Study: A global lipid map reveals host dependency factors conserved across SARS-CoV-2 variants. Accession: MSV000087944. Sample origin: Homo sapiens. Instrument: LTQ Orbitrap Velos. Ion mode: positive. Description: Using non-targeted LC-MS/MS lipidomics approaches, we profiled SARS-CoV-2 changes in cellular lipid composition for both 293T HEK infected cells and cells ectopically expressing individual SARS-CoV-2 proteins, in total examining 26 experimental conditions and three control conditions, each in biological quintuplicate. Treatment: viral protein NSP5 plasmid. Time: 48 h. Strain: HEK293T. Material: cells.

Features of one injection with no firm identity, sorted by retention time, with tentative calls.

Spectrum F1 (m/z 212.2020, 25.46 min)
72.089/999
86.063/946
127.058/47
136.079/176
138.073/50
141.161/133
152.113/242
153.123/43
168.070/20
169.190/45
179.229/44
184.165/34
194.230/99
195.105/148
Tentative composition C13H26NO+. Much of the strong signal is not assigned to this ion.

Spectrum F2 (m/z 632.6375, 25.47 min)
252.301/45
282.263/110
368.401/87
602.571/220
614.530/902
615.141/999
Composition C42H82NO2+; not identified further. A better scan would help confirm this. Much of the strong signal is not assigned to this ion.

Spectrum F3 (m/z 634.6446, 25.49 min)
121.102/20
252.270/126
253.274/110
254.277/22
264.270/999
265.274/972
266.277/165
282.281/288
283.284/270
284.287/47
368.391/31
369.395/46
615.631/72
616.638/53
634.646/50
Likely inorganic or metal-containing ion. A better scan would help confirm this.

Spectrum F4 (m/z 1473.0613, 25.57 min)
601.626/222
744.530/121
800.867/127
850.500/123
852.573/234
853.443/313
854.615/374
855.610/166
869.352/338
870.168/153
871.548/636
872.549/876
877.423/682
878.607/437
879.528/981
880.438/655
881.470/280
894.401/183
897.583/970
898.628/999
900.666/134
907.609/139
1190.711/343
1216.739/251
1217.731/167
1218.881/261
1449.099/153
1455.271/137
Tentative composition C81H152NO17P2+. Much of the strong signal is not assigned to this ion.

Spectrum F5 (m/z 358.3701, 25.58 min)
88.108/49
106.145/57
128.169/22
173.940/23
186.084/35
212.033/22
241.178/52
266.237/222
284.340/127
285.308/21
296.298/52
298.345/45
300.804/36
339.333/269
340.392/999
Tentative composition C22H48NO2+.

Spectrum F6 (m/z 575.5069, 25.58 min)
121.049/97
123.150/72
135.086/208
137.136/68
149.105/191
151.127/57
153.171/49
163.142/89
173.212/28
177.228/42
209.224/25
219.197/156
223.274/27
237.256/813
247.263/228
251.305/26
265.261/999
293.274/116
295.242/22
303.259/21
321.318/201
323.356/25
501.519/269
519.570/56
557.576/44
Tentative composition C37H67O4+. A better scan would help confirm this. Much of the strong signal is not assigned to this ion.

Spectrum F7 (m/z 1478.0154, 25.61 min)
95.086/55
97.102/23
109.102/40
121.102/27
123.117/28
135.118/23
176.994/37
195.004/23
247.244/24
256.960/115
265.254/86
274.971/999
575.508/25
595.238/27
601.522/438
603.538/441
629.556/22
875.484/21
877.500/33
A weak lead: CL 72:5, C81H148O17P2, [M+Na]+.
Fragment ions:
- 274.971 C3H10NaO9P2+
- 265.254 C18H33O+
- 256.960 C3H8NaO8P2+
- 95.086 C7H11+

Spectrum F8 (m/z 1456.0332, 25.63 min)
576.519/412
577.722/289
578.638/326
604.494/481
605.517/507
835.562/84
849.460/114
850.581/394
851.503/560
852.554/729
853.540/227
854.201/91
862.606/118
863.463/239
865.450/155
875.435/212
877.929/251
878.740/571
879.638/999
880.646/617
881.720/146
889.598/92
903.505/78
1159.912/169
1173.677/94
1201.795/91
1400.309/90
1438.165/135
Tentative composition C81H149O17P2+. Another ion of the same compound would help confirm this. Much of the strong signal is not assigned to this ion.

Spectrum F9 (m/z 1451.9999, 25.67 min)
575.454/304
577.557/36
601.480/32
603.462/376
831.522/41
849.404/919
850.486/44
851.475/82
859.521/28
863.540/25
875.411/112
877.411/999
Tentative composition C79H146NaO17P2+. A better scan would help confirm this. Much of the strong signal is not assigned to this ion.

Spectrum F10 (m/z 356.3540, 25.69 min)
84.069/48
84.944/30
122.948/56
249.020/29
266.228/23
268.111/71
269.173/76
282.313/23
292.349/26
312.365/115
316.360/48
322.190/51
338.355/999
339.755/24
Tentative composition C22H46NO2+. Much of the strong signal is not assigned to this ion.

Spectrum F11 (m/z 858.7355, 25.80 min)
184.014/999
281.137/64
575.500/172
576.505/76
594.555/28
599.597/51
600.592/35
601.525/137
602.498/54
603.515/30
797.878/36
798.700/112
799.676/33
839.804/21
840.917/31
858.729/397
Likely the lipid PC O-42:1 (C50H100NO7P, [M+H]+). A better scan would help confirm this.

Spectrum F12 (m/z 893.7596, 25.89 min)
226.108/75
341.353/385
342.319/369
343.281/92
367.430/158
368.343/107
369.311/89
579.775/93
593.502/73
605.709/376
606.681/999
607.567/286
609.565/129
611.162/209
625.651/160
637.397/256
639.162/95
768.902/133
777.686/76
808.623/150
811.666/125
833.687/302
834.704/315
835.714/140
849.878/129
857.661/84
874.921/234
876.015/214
Composition C53H101N2O8+; not identified further. Another ion of the same compound would help confirm this.

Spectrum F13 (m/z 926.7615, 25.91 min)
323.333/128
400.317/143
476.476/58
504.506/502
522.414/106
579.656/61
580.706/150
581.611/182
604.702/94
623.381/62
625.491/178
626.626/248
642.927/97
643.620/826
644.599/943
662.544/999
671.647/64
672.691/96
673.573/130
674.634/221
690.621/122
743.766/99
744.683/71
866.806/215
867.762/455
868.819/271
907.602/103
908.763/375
Tentative composition C54H105NO8P+. Another ion of the same compound would help confirm this.

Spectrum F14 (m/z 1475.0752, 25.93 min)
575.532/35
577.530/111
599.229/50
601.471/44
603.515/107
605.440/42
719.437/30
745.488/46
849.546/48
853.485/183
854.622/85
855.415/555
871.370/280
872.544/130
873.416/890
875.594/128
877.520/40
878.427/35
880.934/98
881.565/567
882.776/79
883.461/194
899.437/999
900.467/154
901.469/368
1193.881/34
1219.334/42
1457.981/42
Tentative composition C81H154NO17P2+. A better scan would help confirm this. Much of the strong signal is not assigned to this ion.

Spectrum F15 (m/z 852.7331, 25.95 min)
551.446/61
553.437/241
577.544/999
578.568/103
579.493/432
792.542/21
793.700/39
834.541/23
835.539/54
Composition C51H98NO8+; not identified further. A better scan would help confirm this.

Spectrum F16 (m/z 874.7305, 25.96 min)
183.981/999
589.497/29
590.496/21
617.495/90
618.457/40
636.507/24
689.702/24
C50H101NO8P+; most likely C50H100NO8P as [M+H]+. No structure assigned. A better scan would help confirm this.
Fragment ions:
- 617.495 C35H70O6P+

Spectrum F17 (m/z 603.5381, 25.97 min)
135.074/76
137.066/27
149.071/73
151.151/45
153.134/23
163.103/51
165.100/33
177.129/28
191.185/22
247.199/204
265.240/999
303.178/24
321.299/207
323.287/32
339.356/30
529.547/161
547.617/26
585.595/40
Tentative composition C39H71O4+. Much of the strong signal is not assigned to this ion.

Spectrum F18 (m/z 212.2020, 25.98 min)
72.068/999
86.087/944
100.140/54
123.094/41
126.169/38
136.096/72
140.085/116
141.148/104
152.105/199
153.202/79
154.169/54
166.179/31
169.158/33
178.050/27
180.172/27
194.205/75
Tentative composition C13H26NO+. Much of the strong signal is not assigned to this ion.

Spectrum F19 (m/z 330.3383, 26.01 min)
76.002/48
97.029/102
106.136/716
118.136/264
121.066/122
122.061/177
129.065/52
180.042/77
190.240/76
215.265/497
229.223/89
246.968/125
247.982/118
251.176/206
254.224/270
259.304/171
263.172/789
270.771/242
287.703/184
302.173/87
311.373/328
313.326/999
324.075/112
Tentative composition C20H44NO2+. Much of the strong signal is not assigned to this ion.
